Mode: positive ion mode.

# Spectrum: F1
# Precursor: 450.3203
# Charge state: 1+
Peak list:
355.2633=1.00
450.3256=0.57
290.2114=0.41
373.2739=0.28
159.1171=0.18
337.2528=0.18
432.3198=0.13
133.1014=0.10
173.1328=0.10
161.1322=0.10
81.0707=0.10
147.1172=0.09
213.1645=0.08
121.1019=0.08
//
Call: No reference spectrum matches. Ranked ion formulas (unconfirmed): C26H44NO5+ 0.66. Assuming C26H44NO5+: assigned ions: 373.2739 C24H37O3+, 355.2633 C24H35O2+, 337.2528 C24H33O+, 290.2114 C18H28NO2+, 213.1645 C16H21+, 173.1328 C13H17+, 161.1322 C12H17+, 159.1171 C12H15+, 147.1172 C11H15+, 81.0707 C6H9+. Retention time: 288 s.

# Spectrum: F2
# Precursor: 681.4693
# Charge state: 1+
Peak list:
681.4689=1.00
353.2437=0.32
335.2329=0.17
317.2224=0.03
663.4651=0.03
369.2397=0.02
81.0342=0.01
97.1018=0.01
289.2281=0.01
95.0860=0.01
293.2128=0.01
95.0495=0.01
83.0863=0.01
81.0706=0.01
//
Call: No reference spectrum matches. Ranked ion formulas (unconfirmed): C37H65N2O9+ 0.16. Retention time: 296 s.

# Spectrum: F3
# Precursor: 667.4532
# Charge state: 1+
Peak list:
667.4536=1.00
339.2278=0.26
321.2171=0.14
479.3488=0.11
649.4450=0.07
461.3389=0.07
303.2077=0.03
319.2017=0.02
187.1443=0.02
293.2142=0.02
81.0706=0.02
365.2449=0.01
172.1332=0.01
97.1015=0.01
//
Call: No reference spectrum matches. Ranked ion formulas (unconfirmed): C36H63N2O9+ 0.88. Top candidate: [M+H]+ of C36H62N2O9. Assuming C36H63N2O9+: peaks explained: 649.4450 C36H61N2O8+, 479.3488 C27H47N2O5+, 461.3389 C27H45N2O4+, 365.2449 C20H33N2O4+, 339.2278 C18H31N2O4+, 321.2171 C18H29N2O3+, 319.2017 C18H27N2O3+, 303.2077 C18H27N2O2+, 187.1443 C9H19N2O2+, 172.1332 C9H18NO2+, 97.1015 C7H13+, 81.0706 C6H9+. Neutral losses: H2O to 649.4450. Retention time: 296 s.

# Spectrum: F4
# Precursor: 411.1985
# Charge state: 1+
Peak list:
411.1978=1.00 C19H32NaO8+ precursor
211.0941=0.69 C9H16NaO4+
195.0992=0.21 C9H16NaO3+
241.1040=0.08
179.1045=0.06 C9H16NaO2+
223.0944=0.04 C10H16NaO4+
375.2149=0.03
95.0859=0.03 C7H11+
357.2061=0.03
109.1013=0.03 C8H13+
81.0702=0.03
93.0703=0.03
125.0959=0.03
205.1234=0.02
//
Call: Likely formula C19H32O8 ([M+Na]+, ion C19H32NaO8+). Retention time: 297 s.
Structure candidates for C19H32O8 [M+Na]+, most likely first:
9-(8-carboxyoctanoyloxymethoxy)-9-oxononanoic acid, O=C(O)CCCCCCCC(=O)OCOC(=O)CCCCCCCC(=O)O (0.11)
not listed (0.89)

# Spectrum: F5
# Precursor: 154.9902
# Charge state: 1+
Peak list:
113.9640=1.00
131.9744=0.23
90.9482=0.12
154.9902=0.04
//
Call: Reads as inorganic or metal-containing ion. Retention time: 299 s.

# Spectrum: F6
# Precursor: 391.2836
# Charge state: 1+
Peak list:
355.2634=1.00 C24H35O2+
149.0235=0.55 C8H5O3+
291.2159=0.50
373.2747=0.37 C24H37O3+
159.1169=0.36 C12H15+
337.2528=0.25 C24H33O+
290.2115=0.21
81.0706=0.14 C6H9+
145.1013=0.14 C11H13+
147.1170=0.14 C11H15+
95.0861=0.13 C7H11+
133.1013=0.13
105.0706=0.12 C8H9+
107.0860=0.11 C8H11+
//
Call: [M+H]+ of C24H38O4; probably 12-Ketolithocholic acid, CC(CCC(=O)O)C1CCC2C3CCC4CC(O)CCC4(C)C3CC(=O)C12C or a near isomer. Likely class: Steroids and steroid derivatives. Retention time: 303 s.
Structure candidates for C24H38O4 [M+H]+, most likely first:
12-Ketolithocholic acid, CC(CCC(=O)O)C1CCC2C3CCC4CC(O)CCC4(C)C3CC(=O)C12C (0.27)
3beta-Hydroxy-11-oxo-5beta-cholan-24-oic Acid, CC(CCC(=O)O)C1CCC2C3CCC4CC(O)CCC4(C)C3C(=O)CC12C (0.12)
3alpha,7beta-Dihydroxy-5beta-chol-22-en-24-oic Acid, CC(C=CC(=O)O)C1CCC2C3C(O)CC4CC(O)CCC4(C)C3CCC12C (0.06)
7beta-Hydroxy-12-oxo-5beta-cholan-24-oic Acid, CC(CCC(=O)O)C1CCC2C3C(O)CC4CCCCC4(C)C3CC(=O)C12C (0.05)
not listed (0.50)

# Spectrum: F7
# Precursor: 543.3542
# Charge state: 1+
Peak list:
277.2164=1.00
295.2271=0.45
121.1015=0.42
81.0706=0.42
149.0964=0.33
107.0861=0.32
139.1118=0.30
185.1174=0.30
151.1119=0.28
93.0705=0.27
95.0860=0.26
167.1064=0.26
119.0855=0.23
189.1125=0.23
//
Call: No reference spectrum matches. Ranked ion formulas (unconfirmed): C29H51O9+ 0.20; C30H47N4O5+ 0.15. Low-mass fragments fit 151.1119 C10H15O+, 149.0964 C10H13O+, 139.1118 C9H15O+, 119.0855 C9H11+, 107.0861 C8H11+, 95.0860 C7H11+, 93.0705 C7H9+, 81.0706 C6H9+. Retention time: 305 s.

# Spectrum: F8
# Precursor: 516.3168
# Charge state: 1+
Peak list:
324.2170=1.00 C18H30NO4+
342.2274=0.94 C18H32NO5+
211.1330=0.73 C12H19O3+
139.1119=0.64 C9H15O+
293.2112=0.59 C18H29O3+
173.1173=0.43 C9H17O3+
170.1175=0.42 C9H16NO2+
155.1066=0.37 C9H15O2+
226.1440=0.35 C12H20NO3+
116.1073=0.35 C6H14NO+
282.2060=0.32
109.1015=0.29 C8H13+
95.0860=0.29 C7H11+
193.1227=0.29 C12H17O2+
//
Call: Best ion formula, uncertain: C26H46NO9+. Retention time: 307 s.
Structure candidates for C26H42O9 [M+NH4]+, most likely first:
Pseudomonic acid D, CC(=CC(=O)OCCCCC=CCCC(=O)O)CC1OCC(CC2OC2C(C)C(C)O)C(O)C1O (0.15)
not listed (0.85)

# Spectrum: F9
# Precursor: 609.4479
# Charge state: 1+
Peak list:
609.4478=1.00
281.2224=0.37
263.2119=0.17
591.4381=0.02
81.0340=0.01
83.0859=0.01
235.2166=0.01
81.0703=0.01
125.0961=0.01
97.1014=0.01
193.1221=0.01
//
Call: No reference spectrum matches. Ranked ion formulas (unconfirmed): C34H61N2O7+ 0.79. Top candidate: [M+H]+ of C34H60N2O7. Assuming C34H61N2O7+: fragments: 591.4381 C34H59N2O6+, 281.2224 C16H29N2O2+, 263.2119 C16H27N2O+. Retention time: 308 s.

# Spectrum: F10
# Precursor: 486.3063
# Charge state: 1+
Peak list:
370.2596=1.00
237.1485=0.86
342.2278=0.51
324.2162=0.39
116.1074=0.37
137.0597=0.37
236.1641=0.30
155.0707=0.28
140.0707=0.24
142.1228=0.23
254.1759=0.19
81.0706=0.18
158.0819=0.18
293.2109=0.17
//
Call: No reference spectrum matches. Ranked ion formulas (unconfirmed): C25H44NO8+ 0.84. Assuming C25H44NO8+: peaks explained: 370.2596 C20H36NO5+, 342.2278 C18H32NO5+, 254.1759 C14H24NO3+, 237.1485 C14H21O3+, 158.0819 C7H12NO3+, 155.0707 C8H11O3+, 137.0597 C8H9O2+, 81.0706 C6H9+. Retention time: 311 s.

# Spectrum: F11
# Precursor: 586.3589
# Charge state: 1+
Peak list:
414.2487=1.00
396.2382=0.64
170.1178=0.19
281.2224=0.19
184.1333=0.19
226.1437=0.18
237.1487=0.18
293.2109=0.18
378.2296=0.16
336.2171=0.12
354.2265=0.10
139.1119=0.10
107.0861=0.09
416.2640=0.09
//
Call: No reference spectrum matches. No confident formula. Low-mass fragments fit 170.1178 C9H16NO2+, 139.1119 C9H15O+, 107.0861 C8H11+. Retention time: 311 s.

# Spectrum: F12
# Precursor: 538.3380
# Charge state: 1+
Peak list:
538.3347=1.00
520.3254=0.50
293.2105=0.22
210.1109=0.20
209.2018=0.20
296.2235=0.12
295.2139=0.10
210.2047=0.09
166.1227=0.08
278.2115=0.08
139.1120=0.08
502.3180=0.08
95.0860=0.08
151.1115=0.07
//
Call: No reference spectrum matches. No confident formula. Neutral losses: 2 H2O to 502.3180. Low-mass fragments fit 166.1227 C10H16NO+, 139.1120 C9H15O+, 95.0860 C7H11+. Retention time: 314 s.

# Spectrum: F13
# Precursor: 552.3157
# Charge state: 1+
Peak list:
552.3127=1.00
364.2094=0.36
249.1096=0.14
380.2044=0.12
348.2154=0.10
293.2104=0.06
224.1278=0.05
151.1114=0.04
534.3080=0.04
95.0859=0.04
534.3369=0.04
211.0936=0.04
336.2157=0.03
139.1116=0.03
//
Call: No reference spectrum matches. No confident formula. Neutral losses: H2O to 534.3080. Low-mass fragments fit 139.1116 C9H15O+, 95.0859 C7H11+. Retention time: 316 s.

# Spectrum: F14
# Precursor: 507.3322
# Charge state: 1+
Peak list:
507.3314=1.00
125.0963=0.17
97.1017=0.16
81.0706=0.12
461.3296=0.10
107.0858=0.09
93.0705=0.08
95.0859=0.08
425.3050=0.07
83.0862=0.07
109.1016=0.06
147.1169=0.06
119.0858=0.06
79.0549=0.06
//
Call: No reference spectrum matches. Ranked ion formulas (unconfirmed): C29H47O7+ 0.78. Top candidate: [M+H]+ of C29H46O7. Assuming C29H47O7+: main product ions: 425.3050 C28H41O3+, 147.1169 C11H15+, 125.0963 C8H13O+, 119.0858 C9H11+, 109.1016 C8H13+, 107.0858 C8H11+, 97.1017 C7H13+, 95.0859 C7H11+, 93.0705 C7H9+, 83.0862 C6H11+, 81.0706 C6H9+, 79.0549 C6H7+. Retention time: 319 s.

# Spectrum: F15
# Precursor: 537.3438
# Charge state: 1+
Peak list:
209.2015=1.00
519.3314=0.48 C30H47O7+
501.3241=0.39 C30H45O6+
483.3160=0.38
81.0705=0.34 C6H9+
95.0860=0.34 C7H11+
93.0703=0.26 C7H9+
91.0547=0.25 C7H7+
107.0860=0.25 C8H11+
83.0862=0.24 C6H11+
97.1018=0.24 C7H13+
277.2169=0.23 C18H29O2+
465.2999=0.23 C30H41O4+
125.0963=0.22 C8H13O+
//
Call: Best ion formula, uncertain: C30H49O8+. A better scan would help confirm this. Retention time: 320 s.

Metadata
Organism or sample type: Mus musculus
Acquired on: Q Exactive
Run details: method: C18 reverse phase, ESI positive, Q Exactive, microflow; treatment: iron-supplemented diet (0.6% Fe); material: feces; time: day 75; diet phase: returned to normal diet; extract: methanol-water (4:1); health: healthy
Data set: 09182020 Mouse diet study microflow
